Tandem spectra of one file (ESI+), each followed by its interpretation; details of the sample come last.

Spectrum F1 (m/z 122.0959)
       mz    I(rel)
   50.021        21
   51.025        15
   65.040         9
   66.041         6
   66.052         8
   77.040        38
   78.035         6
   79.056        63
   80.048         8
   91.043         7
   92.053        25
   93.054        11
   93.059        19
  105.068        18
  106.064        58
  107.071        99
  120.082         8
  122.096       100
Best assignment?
Ion formula probably C8H12N+. This scan alone may not settle the call. Retention 36.1 min.

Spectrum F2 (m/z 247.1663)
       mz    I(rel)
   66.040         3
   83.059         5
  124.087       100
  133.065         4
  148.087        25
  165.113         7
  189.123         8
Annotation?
Ion formula probably C12H19N6+. Retention 36.2 min.
Annotated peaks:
m/z 124.087 C6H10N3+
m/z 148.087 C8H10N3+ (C4H9N3 lost)
m/z 165.113 C8H13N4+ (C4H6N2 lost)

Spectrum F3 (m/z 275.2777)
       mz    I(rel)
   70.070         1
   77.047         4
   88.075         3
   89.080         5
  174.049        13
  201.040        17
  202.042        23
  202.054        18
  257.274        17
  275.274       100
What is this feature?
The ion is C16H36NO2+. What was isolated is the M+1 isotope of that ion. Retention 36.2 min.

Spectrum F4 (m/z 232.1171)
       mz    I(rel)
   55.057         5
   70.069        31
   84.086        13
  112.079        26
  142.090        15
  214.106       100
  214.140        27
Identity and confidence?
Ion formula probably C10H18NO5+. This spectrum alone may not be enough to confirm it. Retention 36.1 min.

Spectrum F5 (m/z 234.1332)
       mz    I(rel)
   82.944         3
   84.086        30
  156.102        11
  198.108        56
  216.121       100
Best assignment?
Ion formula probably C10H20NO5+. Another ion of the same compound would help confirm this. Retention 36.2 min.

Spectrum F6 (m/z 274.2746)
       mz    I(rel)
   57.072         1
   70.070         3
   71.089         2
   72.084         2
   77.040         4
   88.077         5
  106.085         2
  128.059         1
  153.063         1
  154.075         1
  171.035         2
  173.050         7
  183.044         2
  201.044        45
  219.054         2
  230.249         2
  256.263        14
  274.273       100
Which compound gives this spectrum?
The ion is C16H36NO2+. Retention 36.1 min.

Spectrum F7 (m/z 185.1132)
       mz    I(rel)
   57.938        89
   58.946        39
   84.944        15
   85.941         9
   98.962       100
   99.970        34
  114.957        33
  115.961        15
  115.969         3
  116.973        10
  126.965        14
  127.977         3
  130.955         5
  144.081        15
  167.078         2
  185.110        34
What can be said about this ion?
Reads as inorganic or metal-containing ion. Retention 36.2 min.

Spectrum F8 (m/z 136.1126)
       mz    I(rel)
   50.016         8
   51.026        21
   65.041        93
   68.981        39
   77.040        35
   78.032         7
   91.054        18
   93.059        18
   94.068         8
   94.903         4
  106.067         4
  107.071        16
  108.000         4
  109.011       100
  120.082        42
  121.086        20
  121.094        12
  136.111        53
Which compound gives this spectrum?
The ion is C9H14N+. Retention 36.2 min.

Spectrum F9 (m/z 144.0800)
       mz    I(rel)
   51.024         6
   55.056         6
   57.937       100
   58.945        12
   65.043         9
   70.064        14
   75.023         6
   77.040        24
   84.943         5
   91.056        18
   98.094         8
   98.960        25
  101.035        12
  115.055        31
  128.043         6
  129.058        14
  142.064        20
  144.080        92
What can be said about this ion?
The ion is C10H10N+. Retention 36.1 min.

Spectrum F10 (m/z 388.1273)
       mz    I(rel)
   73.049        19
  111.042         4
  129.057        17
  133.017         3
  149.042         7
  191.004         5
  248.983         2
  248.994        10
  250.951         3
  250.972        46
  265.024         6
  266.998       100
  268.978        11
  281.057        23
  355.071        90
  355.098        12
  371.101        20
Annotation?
Reads as siloxane background ion. Retention 36.1 min.

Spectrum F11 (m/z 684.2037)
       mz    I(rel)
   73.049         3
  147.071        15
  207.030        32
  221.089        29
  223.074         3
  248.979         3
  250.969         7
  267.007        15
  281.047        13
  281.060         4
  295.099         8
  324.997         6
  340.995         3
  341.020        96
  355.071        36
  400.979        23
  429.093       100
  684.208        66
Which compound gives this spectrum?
Reads as siloxane background ion. Retention 36.2 min.

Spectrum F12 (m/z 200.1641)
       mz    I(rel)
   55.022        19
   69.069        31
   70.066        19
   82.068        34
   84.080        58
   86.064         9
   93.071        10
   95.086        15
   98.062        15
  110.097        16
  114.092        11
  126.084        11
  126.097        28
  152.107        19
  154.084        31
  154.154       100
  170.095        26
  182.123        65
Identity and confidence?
C11H22NO2+; most likely C11H21NO2 as [M+H]+. No structure assigned. Retention 36.1 min.

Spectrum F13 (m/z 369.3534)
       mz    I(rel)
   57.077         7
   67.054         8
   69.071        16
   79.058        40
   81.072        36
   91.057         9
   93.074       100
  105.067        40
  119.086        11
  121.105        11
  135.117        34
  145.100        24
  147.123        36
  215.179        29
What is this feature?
Ion formula probably C27H45+. This scan alone may not settle the call. Retention 36.1 min.

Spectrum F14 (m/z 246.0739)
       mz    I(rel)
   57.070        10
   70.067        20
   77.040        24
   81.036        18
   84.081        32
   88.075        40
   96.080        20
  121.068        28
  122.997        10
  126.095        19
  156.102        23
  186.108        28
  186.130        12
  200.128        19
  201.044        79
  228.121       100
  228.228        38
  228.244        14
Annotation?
Small ions: 88.075 C4H10NO+, 84.081 C5H10N+, 57.070 C4H9+. Possible markers: 84.081 (lysine or pipecolate immonium). Retention 35.9 min.

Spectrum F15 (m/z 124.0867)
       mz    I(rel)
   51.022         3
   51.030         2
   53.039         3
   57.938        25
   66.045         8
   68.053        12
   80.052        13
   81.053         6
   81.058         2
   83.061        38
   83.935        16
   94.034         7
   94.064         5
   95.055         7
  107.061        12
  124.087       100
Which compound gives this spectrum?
The ion is C6H10N3+. Retention 36.2 min.

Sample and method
Source given for the study: vinegar
Acquired on: Agilent 5977B,  TripleTOF5600
Material: commercial vinegar
Study: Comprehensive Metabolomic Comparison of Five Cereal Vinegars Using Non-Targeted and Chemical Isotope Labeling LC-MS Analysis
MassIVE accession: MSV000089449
